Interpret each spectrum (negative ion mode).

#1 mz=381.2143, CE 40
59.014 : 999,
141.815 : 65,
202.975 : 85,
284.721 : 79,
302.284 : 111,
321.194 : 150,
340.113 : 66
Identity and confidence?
Ion formula probably C17H33O9-. A better scan would help confirm this. Elutes at 11.6 min.
Peak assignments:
- 59.014 C2H3O2-

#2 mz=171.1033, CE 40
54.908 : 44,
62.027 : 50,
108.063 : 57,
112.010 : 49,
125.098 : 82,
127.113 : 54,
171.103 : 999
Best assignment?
Composition C9H15O3-; not identified further. Elutes at 11.6 min.

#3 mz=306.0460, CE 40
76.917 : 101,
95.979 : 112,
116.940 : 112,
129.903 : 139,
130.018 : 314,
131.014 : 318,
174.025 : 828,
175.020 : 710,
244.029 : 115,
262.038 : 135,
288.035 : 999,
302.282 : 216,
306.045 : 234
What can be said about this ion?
Ranked ion formulas (unconfirmed): C14H10ClFN3O2- 0.36. Losses from the precursor: H2O to 288.035. Elutes at 11.6 min.

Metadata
Sample origin: Mus musculus
Mass spectrometer: Thermo Q Exactive HF hybrid Orbitrap
Material: anterior cingulate cortex
Strain: C57 (wild-type control for Shank3b)
Genotype: wild type
Sample: chromatography: Reversed phase; Thermo Hypersil GOLD aQ (100 x 2.1mm,1.9um); treatment: WT; sample source: Anterior Cingulate Cortex
Title: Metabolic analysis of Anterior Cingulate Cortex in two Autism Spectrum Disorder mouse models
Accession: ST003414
